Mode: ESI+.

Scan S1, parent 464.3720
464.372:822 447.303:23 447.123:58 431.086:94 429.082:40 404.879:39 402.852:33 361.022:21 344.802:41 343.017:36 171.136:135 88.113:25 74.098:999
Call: Best ion formula, uncertain: C28H50NO4+. Class: Steroids and steroid derivatives. (p = 0.76). RT 217 s.
Peak assignments: 74.098 C4H12N+ | 171.136 C10H19O2+ | 464.372 precursor

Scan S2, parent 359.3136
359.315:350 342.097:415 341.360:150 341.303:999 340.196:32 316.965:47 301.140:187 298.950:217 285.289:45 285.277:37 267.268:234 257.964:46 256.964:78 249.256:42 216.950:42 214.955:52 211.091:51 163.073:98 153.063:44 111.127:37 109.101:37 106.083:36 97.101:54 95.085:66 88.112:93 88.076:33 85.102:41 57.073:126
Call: Likely the lipid MG 18:0 (C21H42O4, [M+H]+). (p = 0.74). RT 223 s.
Peak assignments: 85.102 C6H13+ | 95.085 C7H11+ | 97.101 C7H13+ | 249.256 C18H33+ | 267.268 C18H35O+ | 341.303 C21H41O3+ | 359.315 precursor

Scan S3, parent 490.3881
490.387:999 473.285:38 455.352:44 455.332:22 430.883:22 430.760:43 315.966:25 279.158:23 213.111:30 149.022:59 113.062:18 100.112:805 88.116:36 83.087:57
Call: C30H52NO4+; most likely C30H51NO4 as [M+H]+. No structure assigned. (p = 0.85). RT 226 s.
Peak assignments: 100.112 C6H14N+ | 149.022 C8H5O3+ | 455.352 C30H47O3+ | 490.387 precursor

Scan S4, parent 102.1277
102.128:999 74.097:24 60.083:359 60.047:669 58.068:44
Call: Best ion formula, uncertain: C6H16N+. RT 227 s.

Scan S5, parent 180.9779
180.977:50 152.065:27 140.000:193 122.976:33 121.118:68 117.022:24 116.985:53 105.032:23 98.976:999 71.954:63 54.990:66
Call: Reads as inorganic or metal-containing ion. (p = 0.80). RT 229 s.

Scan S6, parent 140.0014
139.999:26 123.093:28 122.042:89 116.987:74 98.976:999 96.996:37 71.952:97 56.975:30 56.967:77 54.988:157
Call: Reads as inorganic or metal-containing ion. (p = 0.80). RT 232 s.

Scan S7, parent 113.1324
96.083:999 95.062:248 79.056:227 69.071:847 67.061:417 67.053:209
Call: Best ion formula, uncertain: C8H17+. RT 238 s.

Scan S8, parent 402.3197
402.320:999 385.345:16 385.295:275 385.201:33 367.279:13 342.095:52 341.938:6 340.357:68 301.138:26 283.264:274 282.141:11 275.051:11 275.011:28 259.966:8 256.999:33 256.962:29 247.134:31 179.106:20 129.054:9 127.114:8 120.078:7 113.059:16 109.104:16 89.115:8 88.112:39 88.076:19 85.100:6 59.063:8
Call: Best ion formula, uncertain: C22H44NO5+. (p = 0.69). RT 239 s.
Peak assignments: 88.076 C4H10NO+ | 88.112 C5H14N+ | 113.059 C6H9O2+ | 179.106 C11H15O2+ | 283.264 C18H35O2+ | 385.295 C22H41O5+ | 402.320 precursor

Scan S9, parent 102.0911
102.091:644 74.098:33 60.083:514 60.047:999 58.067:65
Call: Best ion formula, uncertain: C5H12NO+. RT 285 s.

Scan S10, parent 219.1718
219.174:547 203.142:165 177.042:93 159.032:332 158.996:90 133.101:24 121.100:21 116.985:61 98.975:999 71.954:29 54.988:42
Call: Best ion formula, uncertain: C15H23O+. A better scan would help confirm this. Much of the strong signal is not assigned to this ion. RT 338 s.

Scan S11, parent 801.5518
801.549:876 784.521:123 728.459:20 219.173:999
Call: [M+NH4]+ of C48H69N3O6; best candidate, uncertain: Irganox 3114, CC(C)(C)c1cc(Cn2c(=O)n(Cc3cc(C(C)(C)C)c(O)c(C(C)(C)C)c3)c(=O)n(Cc3cc(C(C)(C)C)c(O)c(C(C)(C)C)c3)c2=O)cc(C(C)(C)C)c1O. (p = 0.65). RT 341 s.
Candidates for C48H69N3O6 [M+NH4]+, with the chance of each: Irganox 3114, CC(C)(C)c1cc(Cn2c(=O)n(Cc3cc(C(C)(C)C)c(O)c(C(C)(C)C)c3)c(=O)n(Cc3cc(C(C)(C)C)c(O)c(C(C)(C)C)c3)c2=O)cc(C(C)(C)C)c1O, p=0.65 | something else, p=0.35
Peak assignments: 219.173 C15H23O+ | 784.521 C48H70N3O6+ | 801.549 precursor

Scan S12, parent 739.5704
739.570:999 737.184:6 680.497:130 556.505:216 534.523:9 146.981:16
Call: C40H81N2NaO6P+; most likely C40H81N2O6P as [M+Na]+. No structure assigned. Class: Sphingolipids. (p = 0.88). RT 352 s.
Peak assignments: 680.497 C37H72NNaO6P+ | 739.570 precursor

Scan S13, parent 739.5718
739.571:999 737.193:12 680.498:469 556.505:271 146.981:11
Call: C40H81N2NaO6P+; most likely C40H81N2O6P as [M+Na]+. No structure assigned. Class: Sphingolipids. (p = 0.89). RT 385 s.
Peak assignments: 680.498 C37H72NNaO6P+ | 739.571 precursor

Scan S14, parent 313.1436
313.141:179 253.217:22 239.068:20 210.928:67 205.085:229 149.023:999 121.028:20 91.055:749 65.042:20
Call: Likely Benzyl butyl phthalate, CCCCOC(=O)c1ccccc1C(=O)OCc1ccccc1 or a close isomer (C19H20O4, [M+H]+). (p = 0.81). RT 393 s.
Candidates for C19H20O4 [M+H]+, with the chance of each: Benzyl butyl phthalate, CCCCOC(=O)c1ccccc1C(=O)OCc1ccccc1, p=0.45 | something else, p=0.55
Peak assignments: 91.055 C7H7+ | 149.023 C8H5O3+ | 205.085 C12H13O3+ | 313.141 precursor

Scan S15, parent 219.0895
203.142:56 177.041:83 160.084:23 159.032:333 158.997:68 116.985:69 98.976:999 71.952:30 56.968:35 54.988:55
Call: Reads as metal adduct ion. (p = 0.71). RT 404 s.

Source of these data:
Study design: Pregnant sheep were exposed to three doses of bisphenol A (BPA) during gestation, and plasma lipid profiles were compared with untreated controls. The aim is to test whether gestational BPA exposure alters circulating free fatty acids and causes dyslipidemia.
Run type: standard
Material: lipid standards
Data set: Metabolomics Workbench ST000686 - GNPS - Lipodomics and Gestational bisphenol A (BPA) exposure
